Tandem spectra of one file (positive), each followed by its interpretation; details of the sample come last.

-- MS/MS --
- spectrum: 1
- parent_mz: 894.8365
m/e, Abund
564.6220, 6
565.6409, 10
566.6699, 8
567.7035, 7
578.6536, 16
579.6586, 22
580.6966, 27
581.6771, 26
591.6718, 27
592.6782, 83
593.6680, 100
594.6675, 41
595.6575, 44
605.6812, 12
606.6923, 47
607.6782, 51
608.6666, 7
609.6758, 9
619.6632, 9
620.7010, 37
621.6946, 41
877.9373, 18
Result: Best ion formula, uncertain: C56H110NO6+. The selected precursor is its M+2 isotope peak. Observed at 72.3 min.

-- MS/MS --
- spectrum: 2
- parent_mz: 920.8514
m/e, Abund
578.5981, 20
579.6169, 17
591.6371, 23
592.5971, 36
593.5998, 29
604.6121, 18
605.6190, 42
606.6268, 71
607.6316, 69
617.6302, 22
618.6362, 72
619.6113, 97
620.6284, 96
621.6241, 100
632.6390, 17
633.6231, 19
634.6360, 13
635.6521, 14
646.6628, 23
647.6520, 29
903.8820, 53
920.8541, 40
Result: Best ion formula, uncertain: C58H112NO6+. The selected precursor is its M+2 isotope peak. Observed at 72.3 min.

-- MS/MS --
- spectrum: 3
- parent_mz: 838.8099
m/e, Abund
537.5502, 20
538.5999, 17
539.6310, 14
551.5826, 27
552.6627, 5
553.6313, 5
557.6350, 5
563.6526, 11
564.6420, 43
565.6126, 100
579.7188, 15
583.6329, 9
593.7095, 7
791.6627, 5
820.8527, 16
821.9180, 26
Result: Best ion formula, uncertain: C53H106NO5+. The selected precursor is its M+2 isotope peak. Observed at 72.4 min.

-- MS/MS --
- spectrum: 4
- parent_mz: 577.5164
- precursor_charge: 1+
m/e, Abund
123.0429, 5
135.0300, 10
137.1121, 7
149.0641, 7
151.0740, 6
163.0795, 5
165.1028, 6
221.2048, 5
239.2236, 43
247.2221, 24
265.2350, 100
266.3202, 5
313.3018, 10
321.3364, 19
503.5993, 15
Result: Ion formula C37H69O4+; adduct and structure open. A better scan would help confirm this. Much of the strong signal is not assigned to this ion. Observed at 72.4 min.

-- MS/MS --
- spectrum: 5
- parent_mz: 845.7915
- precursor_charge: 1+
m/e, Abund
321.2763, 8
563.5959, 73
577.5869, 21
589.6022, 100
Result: Best ion formula, uncertain: C55H105O5+. A better scan would help confirm this. Observed at 72.4 min.

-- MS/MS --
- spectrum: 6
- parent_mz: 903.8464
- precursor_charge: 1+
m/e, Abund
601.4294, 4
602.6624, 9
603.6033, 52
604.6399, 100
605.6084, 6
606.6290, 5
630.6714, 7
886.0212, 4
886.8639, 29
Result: Best ion formula, uncertain: C57H111N2O5+. This ion alone may not settle the call. (p = 0.53). Observed at 72.4 min.
Peak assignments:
  602.6624: C42H84N+
  604.6399: C41H82NO+

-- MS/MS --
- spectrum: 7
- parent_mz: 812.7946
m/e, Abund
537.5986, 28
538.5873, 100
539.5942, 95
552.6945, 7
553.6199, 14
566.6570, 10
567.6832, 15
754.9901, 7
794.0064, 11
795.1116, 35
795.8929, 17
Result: Best ion formula, uncertain: C51H104NO5+. The selected precursor is its M+2 isotope peak. Observed at 72.5 min.

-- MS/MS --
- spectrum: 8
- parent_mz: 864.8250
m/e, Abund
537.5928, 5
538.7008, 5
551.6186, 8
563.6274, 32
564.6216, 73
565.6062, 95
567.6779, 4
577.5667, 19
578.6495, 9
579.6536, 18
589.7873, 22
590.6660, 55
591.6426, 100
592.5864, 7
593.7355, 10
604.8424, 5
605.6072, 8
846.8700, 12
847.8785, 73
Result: Best ion formula, uncertain: C55H108NO5+. The selected precursor is its M+2 isotope peak. Observed at 72.5 min.

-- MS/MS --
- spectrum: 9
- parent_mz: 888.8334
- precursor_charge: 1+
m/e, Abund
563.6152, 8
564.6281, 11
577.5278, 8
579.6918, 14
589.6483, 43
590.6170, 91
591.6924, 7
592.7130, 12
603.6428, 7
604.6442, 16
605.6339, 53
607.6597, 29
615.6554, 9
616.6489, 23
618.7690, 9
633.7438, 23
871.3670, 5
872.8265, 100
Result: Best ion formula, uncertain: C57H110NO5+. A better scan would help confirm this. Observed at 72.5 min.

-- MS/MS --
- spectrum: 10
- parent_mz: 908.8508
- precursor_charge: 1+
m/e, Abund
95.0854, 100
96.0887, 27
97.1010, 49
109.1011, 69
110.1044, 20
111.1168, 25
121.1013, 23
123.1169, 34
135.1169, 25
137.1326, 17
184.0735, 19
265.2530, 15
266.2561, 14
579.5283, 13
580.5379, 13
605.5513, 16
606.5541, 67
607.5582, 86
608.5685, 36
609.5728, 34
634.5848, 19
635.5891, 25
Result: Best ion formula, uncertain: C57H112NO6+. Observed at 72.5 min.

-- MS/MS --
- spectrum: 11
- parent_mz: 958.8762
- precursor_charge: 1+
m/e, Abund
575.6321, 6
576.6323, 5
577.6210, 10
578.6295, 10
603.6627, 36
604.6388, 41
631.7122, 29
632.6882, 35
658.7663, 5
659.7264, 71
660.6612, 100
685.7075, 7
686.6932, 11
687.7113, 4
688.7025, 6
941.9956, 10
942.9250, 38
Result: Best ion formula, uncertain: C61H116NO6+. Observed at 72.6 min.

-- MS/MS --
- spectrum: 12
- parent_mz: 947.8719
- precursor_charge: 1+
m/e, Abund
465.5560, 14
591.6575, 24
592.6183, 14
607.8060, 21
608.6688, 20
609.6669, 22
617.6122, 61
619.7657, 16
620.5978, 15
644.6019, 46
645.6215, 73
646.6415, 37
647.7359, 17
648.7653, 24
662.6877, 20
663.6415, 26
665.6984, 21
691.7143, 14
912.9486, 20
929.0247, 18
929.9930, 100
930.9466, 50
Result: Best ion formula, uncertain: C59H115N2O6+. This ion alone may not settle the call. Observed at 72.6 min.

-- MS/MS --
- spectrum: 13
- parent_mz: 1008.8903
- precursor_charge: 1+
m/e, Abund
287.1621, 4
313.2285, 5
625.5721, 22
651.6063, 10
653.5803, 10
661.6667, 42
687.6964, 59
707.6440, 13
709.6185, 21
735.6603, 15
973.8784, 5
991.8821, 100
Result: Best ion formula, uncertain: C65H118NO6+. Observed at 72.6 min.

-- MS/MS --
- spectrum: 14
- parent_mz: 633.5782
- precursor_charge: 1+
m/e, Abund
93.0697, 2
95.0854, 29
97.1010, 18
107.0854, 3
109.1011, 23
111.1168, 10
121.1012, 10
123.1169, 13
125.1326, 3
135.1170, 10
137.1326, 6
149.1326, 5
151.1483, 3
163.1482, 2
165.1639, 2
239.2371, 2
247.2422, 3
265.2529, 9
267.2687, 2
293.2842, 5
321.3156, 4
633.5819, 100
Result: Best ion formula, uncertain: C41H77O4+. (p = 0.81). Observed at 72.6 min.
Peak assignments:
  93.0697: C7H9+
  95.0854: C7H11+
  97.1010: C7H13+
  107.0854: C8H11+
  109.1011: C8H13+
  111.1168: C8H15+
  121.1012: C9H13+
  123.1169: C9H15+
  125.1326: C9H17+
  135.1170: C10H15+
  137.1326: C10H17+
  149.1326: C11H17+
  151.1483: C11H19+
  163.1482: C12H19+
  165.1639: C12H21+
  239.2371: C16H31O+
  247.2422: C18H31+
  265.2529: C18H33O+
  267.2687: C18H35O+
  293.2842: C20H37O+
  321.3156: C22H41O+
  633.5819: precursor

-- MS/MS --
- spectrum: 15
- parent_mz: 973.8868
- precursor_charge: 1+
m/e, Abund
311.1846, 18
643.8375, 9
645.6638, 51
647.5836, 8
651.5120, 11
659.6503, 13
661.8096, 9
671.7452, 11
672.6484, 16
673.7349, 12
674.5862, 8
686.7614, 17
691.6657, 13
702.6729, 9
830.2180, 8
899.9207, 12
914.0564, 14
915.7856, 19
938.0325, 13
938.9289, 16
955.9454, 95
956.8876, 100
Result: Best ion formula, uncertain: C61H117N2O6+. This ion alone may not settle the call. Observed at 72.6 min.

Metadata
Organism or sample type: Homo sapiens
MS platform: LTQ Orbitrap Velos
Method: lipidomics, positive mode
Time: 12 hours
Treatment: MERS-CoV expressing RFP infection
Material: Calu-3 2B4 cells
Dataset: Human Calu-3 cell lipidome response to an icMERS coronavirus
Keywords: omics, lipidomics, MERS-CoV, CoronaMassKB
